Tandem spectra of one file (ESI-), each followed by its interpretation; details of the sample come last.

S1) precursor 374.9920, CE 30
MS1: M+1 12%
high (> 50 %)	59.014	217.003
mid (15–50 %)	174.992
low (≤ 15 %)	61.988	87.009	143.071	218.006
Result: Small ions: 87.009 C3H3O3-, 59.014 C2H3O2-. tR 11.9 min.

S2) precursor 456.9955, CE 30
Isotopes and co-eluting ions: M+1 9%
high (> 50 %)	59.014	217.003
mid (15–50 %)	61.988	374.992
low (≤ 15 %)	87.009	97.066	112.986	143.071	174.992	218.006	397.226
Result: Reads as metal adduct ion. tR 11.9 min.

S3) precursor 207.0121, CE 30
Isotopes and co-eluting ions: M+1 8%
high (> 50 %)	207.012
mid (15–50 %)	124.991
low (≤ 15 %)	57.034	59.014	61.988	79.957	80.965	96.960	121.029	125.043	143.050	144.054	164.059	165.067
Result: The ion is C10H7O3S-. tR 11.9 min.

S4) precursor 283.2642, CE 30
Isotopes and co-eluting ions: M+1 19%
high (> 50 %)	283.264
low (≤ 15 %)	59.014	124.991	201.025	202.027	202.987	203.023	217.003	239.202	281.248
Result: Ion C18H35O2-, likely [M-H]- of C18H36O2; structure open. tR 11.9 min.

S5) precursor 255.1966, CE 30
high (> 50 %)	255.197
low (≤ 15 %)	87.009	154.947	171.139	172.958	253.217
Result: The ion is C15H27O3-. This scan alone may not settle the call. The spectrum may be mixed. tR 11.9 min.

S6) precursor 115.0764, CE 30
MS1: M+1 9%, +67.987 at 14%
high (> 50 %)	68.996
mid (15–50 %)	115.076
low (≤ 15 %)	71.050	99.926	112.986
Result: Ion C6H11O2-, likely [M-H]- of C6H12O2; structure open. Much of the strong signal is not assigned to this ion. tR 11.9 min.

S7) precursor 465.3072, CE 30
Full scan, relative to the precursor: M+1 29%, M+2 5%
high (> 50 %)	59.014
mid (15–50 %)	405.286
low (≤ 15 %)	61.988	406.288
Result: Neutral losses: C2H4O2 to 405.286. Small ions: 59.014 C2H3O2-. tR 11.9 min.

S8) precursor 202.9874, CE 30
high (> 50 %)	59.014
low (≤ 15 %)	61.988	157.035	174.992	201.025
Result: Ranked ion formulas (unconfirmed): C3H9O6P2- 0.23. Small ions: 59.014 C2H3O2-. The spectrum may be mixed. tR 11.9 min.

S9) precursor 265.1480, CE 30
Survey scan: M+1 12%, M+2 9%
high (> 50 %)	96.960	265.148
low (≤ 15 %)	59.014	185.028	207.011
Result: Tentatively Dodecyl sulfate, CCCCCCCCCCCCOS(=O)(=O)O or a related isomer (C12H26O4S, [M-H]-). Likely class: Organic sulfuric acids and derivatives. tR 12.0 min.
Assigned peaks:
- 59.014 = C2H3O2-
- 96.960 = HO4S-
- 265.148 = precursor
Chance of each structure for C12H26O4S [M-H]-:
- Dodecyl sulfate, CCCCCCCCCCCCOS(=O)(=O)O (0.65)
- decyl ethyl sulfate, CCCCCCCCCCOS(=O)(=O)OCC (0.04)
- not listed (0.31)

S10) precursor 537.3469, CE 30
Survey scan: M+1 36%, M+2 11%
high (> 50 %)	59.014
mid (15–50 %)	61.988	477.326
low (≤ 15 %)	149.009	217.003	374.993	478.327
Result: Neutral losses: C2H4O2 to 477.326. Small ions: 59.014 C2H3O2-. tR 12.0 min.

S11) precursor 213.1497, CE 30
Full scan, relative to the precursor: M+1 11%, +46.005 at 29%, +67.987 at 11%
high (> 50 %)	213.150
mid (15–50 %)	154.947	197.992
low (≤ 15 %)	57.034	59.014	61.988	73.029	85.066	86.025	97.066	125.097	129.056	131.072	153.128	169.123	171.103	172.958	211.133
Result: Ion formula probably C12H21O3-. tR 12.0 min.

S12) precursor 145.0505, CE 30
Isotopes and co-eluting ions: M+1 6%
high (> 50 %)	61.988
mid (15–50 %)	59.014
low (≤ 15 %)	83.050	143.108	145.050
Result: The ion is C6H9O4-. Much of the strong signal is not assigned to this ion. tR 12.0 min.

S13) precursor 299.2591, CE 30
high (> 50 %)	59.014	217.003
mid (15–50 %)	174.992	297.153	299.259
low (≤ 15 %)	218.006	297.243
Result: Ion formula probably C18H35O3-. Much of the strong signal is not assigned to this ion. The spectrum may be mixed. tR 12.0 min.

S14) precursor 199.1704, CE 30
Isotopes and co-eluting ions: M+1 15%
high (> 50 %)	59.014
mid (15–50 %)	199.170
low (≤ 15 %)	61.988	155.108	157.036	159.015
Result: Ion C12H23O2-, likely [M-H]- of C12H24O2; structure open. tR 12.0 min.
Assigned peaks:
- 59.014 = C2H3O2-
- 155.108 = C9H15O2- loss of C3H8
- 199.170 = precursor

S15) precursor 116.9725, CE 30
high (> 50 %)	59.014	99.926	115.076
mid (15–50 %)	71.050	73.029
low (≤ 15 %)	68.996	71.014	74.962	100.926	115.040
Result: Not annotated. tR 12.0 min.

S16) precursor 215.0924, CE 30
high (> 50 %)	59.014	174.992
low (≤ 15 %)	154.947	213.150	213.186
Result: Ion formula probably C10H15O5-. The spectrum may be mixed. tR 12.0 min.
Assigned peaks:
- 59.014 = C2H3O2-

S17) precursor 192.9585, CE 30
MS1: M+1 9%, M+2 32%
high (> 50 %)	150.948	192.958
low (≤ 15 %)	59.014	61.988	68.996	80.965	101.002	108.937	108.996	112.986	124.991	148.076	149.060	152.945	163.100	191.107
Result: Reads as calcium adduct ion (CaC4H6O4Cl-). tR 12.0 min.

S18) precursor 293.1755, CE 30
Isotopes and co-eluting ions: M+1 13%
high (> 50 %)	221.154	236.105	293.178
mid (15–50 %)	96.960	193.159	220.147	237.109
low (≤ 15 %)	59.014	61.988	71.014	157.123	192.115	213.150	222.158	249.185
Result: Small ions: 71.014 C3H3O2-, 59.014 C2H3O2-. tR 12.0 min.

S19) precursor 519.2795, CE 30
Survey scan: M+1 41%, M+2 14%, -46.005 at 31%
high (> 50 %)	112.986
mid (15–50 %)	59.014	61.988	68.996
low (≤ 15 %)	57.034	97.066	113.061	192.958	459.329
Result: Small ions: 97.066 C6H9O-, 59.014 C2H3O2-. tR 12.0 min.

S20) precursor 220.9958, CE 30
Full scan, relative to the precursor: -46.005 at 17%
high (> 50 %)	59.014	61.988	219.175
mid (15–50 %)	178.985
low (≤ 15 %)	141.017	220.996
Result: Neutral losses: C2H2O to 178.985. Small ions: 59.014 C2H3O2-. tR 12.0 min.

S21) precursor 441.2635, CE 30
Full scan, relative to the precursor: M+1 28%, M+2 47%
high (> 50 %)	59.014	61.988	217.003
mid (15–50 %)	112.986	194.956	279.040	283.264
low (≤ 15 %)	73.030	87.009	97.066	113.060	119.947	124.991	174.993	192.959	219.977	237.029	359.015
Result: Small ions: 113.060 C6H9O2-, 97.066 C6H9O-, 87.009 C3H3O3-, 73.030 C3H5O2-, 59.014 C2H3O2-. tR 12.0 min.

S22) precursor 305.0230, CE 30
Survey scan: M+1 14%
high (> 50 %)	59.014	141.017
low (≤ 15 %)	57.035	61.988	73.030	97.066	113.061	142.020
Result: Reads as salt cluster ion (C8H12O8Na3-). tR 12.0 min.

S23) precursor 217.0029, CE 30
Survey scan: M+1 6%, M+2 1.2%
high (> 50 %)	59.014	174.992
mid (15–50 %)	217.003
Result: Neutral losses: C2H2O to 174.992. Small ions: 59.014 C2H3O2-. tR 12.0 min.

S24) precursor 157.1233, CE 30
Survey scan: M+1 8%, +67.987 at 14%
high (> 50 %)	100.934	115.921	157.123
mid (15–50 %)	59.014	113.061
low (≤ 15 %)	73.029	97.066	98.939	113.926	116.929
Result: Ion formula probably C9H17O2-. tR 12.0 min.

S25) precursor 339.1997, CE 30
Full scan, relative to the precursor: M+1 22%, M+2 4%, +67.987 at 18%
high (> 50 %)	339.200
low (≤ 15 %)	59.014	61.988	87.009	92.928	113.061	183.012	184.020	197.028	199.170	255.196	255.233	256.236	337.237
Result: Reads as magnesium adduct ion (MgC15H32O5Na-). tR 12.0 min.

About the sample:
Source: Homo sapiens
Acquired on: Thermo Q Exactive Orbitrap
Sample: material: blood serum; treatment: placebo; clinical group: healthy control; chromatography: Reversed phase; ACQUITY UPLC BEH C18 (50 x 2.1 mm, 1.7 µm); sample source: Blood serum
Title: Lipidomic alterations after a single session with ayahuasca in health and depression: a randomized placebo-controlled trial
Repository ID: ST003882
